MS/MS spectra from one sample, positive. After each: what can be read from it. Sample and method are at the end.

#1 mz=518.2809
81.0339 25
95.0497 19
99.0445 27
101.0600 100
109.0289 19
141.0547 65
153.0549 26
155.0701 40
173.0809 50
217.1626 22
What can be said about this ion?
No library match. Formula: undetermined. Fragments with one fitting formula: 153.0549 C8H9O3+, 141.0547 C7H9O3+, 109.0289 C6H5O2+, 101.0600 C5H9O2+, 99.0445 C5H7O2+, 95.0497 C6H7O+, 81.0339 C5H5O+. Retention time: 2.0 min.

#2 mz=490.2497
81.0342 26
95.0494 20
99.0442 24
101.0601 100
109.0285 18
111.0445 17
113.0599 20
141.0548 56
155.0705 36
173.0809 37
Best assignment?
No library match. Formula: undetermined. Fragments with one fitting formula: 155.0705 C8H11O3+, 141.0548 C7H9O3+, 113.0599 C6H9O2+, 111.0445 C6H7O2+, 109.0285 C6H5O2+, 101.0601 C5H9O2+, 99.0442 C5H7O2+, 95.0494 C6H7O+. Retention time: 2.0 min.

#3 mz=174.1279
57.0706 10 C4H9+ loss of C8H7N
89.9643 11
117.9586 5
118.0655 9 C8H8N+ loss of C4H8
118.1228 4
132.0809 26 C9H10N+ loss of C3H6
135.9692 4
145.0886 7 C10H11N+•
159.1041 8 C11H13N+•
174.1278 100 C12H16N+ (precursor)
Identity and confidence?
Tentatively 2,2,4-Trimethyl-1,2-dihydroquinoline, CC1=CC(C)(C)Nc2ccccc21 (C12H15N, [M+H]+). Retention time: 2.3 min.
Possible structures for C12H15N [M+H]+ (probability): 2,2,4-Trimethyl-1,2-dihydroquinoline, CC1=CC(C)(C)Nc2ccccc21 (0.59); 3-tert-butyl-1H-indole, CC(C)(C)c1c[nH]c2ccccc12 (0.06); 2-tert-butyl-3H-indole, CC(C)(C)C1=Nc2ccccc2C1 (0.04); not listed (0.31)

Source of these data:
Organism or sample type: Nostoc punctiforme PCC 73102
Mass spectrometer: Q Exactive HF
Preparation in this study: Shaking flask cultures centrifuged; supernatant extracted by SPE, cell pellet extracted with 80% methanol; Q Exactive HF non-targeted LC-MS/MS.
This injection: material: cell pellet; setting: shaking flask culture; extract: 80% methanol
Data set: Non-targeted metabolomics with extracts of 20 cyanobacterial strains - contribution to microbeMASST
